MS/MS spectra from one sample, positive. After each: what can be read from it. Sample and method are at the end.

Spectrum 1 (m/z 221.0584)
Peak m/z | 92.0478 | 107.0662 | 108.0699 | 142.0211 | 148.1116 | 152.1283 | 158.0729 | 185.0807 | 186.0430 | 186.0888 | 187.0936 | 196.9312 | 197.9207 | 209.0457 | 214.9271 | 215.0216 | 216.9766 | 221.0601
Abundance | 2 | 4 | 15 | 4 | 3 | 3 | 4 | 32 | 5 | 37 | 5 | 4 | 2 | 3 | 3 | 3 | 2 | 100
ann | C6H6N+ | - | - | - | - | - | - | C10H9N4+ loss of HCl | - | - | - | - | - | - | - | - | - | C10H10ClN4+ precursor
Call: Ion C10H10ClN4+, likely [M+H]+ of C10H9ClN4; structure open. This scan alone may not settle the call. Estimated probability 0.92. Eluted at 1.0 min.
Candidates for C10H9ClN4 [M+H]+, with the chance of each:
  4-N-(5-chloropyrimidin-2-yl)benzene-1,4-diamine, Nc1ccc(Nc2ncc(Cl)cn2)cc1 19%
  Nc1ccc(Nc2nccc(Cl)n2)cc1 (in silico) 8%
  4-N-(6-chloropyridazin-3-yl)benzene-1,4-diamine, Nc1ccc(Nc2ccc(Cl)nn2)cc1 3%
  other 70%

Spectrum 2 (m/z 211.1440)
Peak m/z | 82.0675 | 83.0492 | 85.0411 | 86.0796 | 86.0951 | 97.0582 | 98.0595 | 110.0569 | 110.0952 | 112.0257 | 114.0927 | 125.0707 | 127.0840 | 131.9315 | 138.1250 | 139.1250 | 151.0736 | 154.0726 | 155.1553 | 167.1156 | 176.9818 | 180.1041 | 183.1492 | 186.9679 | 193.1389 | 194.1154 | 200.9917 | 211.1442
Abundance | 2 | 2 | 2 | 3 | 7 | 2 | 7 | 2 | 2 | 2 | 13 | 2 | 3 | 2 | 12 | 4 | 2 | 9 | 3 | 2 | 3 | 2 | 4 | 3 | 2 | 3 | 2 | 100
ann | - | C5H7O+ | C3H5N2O+ | - | C5H12N+ | - | C5H8NO+ | - | C7H12N+ | - | C6H12NO+ loss of C5H7NO | C6H9N2O+ loss of C5H10O | - | - | - | - | C9H11O2+ loss of C2H8N2 | - | C9H19N2+ loss of C2O2 | - | - | - | C10H19N2O+ loss of CO | - | - | C11H16NO2+ loss of NH3 | - | C11H19N2O2+ precursor
Call: [M+H]+ of C11H18N2O2; a weak lead is Cyclo(proline-leucine), CC(C)CC1NC(=O)C2CCCN2C1=O or something close to it. Estimated probability 0.56. Eluted at 1.4 min.
Candidates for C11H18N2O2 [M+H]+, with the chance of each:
  Cyclo(proline-leucine), CC(C)CC1NC(=O)C2CCCN2C1=O 56%
  CCCCC1NC(=O)C2CCCN2C1=O 4%
  other 40%

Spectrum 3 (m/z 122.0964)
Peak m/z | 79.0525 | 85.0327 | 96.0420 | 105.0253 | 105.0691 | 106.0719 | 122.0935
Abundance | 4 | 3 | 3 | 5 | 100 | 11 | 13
ann | C6H7+ loss of C2H5N | - | - | - | C8H9+ loss of NH3 | - | -
Call: The ion is C8H12N+. This scan alone may not settle the call. Estimated probability 0.98. Eluted at 2.2 min.

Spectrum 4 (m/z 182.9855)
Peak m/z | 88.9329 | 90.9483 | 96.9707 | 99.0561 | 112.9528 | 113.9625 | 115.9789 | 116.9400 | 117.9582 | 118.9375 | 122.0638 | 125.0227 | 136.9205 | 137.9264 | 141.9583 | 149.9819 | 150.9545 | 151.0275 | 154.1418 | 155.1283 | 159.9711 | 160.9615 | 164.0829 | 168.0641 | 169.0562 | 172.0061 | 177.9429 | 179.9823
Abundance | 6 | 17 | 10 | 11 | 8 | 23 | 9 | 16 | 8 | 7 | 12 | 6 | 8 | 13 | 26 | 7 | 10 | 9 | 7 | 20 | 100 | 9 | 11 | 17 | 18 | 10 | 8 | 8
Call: Reads as inorganic or metal-containing ion. This scan alone may not settle the call. Estimated probability 0.78. Eluted at 2.4 min.

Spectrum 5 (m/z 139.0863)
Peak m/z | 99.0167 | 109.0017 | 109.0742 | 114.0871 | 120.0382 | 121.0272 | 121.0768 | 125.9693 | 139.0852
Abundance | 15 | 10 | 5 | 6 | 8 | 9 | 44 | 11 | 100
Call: Ion formula probably C7H11N2O+. Eluted at 2.3 min.

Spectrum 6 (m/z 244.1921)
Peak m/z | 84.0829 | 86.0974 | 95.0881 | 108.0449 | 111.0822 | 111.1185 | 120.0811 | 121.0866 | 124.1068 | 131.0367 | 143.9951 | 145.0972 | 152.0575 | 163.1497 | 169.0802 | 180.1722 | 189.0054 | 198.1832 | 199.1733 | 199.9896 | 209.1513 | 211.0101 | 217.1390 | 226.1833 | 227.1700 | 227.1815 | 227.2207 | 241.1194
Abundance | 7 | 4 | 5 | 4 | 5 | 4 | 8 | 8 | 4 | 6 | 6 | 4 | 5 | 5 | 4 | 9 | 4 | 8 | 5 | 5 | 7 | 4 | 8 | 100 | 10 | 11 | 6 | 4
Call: The ion is C13H26NO3+. Eluted at 3.1 min.

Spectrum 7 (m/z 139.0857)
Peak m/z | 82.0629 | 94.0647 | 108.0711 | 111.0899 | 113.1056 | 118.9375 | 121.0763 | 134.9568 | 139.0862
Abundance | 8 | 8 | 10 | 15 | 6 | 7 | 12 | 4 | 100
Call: Ion formula probably C7H11N2O+. Eluted at 1.7 min.

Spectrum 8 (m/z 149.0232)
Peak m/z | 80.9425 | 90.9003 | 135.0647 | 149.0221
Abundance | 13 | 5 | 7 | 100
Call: Ion formula probably C8H5O3+. May be an in-source fragment. Eluted at 3.6 min.

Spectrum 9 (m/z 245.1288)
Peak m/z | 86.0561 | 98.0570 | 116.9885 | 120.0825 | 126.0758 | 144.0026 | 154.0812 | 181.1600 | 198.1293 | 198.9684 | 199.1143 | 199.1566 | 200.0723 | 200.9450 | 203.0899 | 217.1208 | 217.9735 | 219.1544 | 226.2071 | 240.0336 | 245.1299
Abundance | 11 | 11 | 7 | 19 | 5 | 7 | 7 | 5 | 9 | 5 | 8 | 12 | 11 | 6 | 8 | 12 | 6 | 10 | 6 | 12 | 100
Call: Ion formula probably C14H17N2O2+. This scan alone may not settle the call. Eluted at 3.2 min.

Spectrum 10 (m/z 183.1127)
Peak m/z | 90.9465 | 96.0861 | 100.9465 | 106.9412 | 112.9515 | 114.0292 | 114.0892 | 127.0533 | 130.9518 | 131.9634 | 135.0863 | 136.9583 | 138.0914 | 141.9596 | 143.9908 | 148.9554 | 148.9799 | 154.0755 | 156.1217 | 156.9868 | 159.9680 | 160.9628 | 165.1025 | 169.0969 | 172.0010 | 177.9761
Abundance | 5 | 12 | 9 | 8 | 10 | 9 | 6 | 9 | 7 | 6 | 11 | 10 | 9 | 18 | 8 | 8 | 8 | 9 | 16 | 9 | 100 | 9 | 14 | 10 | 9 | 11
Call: Ion formula probably C9H15N2O2+. Another ion of the same compound would help confirm this. Much of the strong signal is not assigned to this ion. Eluted at 3.1 min.

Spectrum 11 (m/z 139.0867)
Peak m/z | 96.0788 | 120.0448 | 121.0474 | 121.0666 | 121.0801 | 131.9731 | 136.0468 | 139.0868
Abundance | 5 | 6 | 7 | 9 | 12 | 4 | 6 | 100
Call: Ion formula probably C7H11N2O+. This scan alone may not settle the call. Eluted at 2.8 min.

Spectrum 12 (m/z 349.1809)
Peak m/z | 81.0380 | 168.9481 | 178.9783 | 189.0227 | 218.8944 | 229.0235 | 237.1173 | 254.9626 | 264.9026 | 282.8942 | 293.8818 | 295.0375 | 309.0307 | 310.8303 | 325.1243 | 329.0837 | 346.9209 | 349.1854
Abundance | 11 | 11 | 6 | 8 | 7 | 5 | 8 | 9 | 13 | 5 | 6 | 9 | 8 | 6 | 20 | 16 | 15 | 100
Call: Ion formula probably C14H30NaO8+. Another ion of the same compound would help confirm this. Eluted at 2.3 min.

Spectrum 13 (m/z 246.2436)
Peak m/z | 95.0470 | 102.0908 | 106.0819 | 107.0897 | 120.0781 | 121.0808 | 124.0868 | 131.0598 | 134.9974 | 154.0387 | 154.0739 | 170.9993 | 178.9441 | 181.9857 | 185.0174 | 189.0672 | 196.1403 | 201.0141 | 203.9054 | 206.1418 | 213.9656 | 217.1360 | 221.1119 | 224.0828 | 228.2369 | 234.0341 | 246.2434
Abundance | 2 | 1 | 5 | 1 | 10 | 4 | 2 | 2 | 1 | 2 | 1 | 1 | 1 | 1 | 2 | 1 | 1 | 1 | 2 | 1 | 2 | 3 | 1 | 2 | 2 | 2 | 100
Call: Ion formula probably C14H32NO2+. This scan alone may not settle the call. Eluted at 3.1 min.

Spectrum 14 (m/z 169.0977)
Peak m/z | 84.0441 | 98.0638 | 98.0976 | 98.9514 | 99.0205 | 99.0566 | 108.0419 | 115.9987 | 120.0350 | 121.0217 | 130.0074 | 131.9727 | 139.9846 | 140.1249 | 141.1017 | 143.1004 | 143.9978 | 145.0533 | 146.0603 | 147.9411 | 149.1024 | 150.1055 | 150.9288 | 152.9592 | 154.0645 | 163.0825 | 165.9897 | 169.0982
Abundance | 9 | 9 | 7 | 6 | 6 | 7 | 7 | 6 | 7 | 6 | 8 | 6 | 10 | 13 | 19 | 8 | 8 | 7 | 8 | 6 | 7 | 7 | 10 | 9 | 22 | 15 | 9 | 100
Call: The ion is C8H13N2O2+. This scan alone may not settle the call. Eluted at 1.1 min.

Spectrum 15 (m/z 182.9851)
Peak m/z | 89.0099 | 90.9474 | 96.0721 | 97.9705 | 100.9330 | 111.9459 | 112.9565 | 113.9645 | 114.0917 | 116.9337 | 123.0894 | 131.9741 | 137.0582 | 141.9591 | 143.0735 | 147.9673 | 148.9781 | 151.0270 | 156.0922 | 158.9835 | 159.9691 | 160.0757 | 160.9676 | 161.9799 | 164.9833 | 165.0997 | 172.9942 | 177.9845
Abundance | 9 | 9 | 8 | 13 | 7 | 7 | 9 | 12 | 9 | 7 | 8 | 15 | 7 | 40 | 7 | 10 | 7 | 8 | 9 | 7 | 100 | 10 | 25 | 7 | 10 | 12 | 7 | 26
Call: Reads as inorganic or metal-containing ion. This scan alone may not settle the call. Estimated probability 0.78. Eluted at 1.5 min.

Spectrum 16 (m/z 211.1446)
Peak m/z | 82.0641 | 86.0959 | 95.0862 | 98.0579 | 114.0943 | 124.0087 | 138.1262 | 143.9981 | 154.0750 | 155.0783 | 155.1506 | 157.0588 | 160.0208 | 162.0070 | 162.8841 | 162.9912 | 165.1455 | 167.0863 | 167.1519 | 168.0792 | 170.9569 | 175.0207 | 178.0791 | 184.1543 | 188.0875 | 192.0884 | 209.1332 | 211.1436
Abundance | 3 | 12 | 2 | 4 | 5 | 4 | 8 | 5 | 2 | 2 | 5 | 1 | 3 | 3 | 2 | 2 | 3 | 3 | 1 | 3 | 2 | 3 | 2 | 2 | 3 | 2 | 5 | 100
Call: [M+H]+ of C11H18N2O2; a weak lead is Cyclo(proline-leucine), CC(C)CC1NC(=O)C2CCCN2C1=O or something close to it. Eluted at 3.1 min.

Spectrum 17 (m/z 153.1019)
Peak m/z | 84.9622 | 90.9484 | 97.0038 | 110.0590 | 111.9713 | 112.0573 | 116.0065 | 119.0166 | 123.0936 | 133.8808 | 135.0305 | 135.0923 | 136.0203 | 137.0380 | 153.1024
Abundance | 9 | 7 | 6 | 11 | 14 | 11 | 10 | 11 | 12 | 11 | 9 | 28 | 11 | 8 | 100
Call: The ion is C8H13N2O+. This scan alone may not settle the call. Eluted at 2.1 min.

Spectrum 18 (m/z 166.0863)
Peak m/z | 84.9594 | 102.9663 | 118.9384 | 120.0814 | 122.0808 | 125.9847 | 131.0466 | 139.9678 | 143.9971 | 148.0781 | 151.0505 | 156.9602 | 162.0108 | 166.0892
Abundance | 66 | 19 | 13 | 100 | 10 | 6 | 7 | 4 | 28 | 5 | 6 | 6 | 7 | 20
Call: The ion is C9H12NO2+. This scan alone may not settle the call. Much of the strong signal is not assigned to this ion. Eluted at 0.5 min.

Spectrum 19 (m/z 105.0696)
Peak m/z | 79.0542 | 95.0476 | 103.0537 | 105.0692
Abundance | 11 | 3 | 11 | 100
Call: The ion is C8H9+. Eluted at 1.2 min.

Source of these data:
MS platform: maXis 4G
This injection: run type: blank
Dataset: AMG Bloom Attack
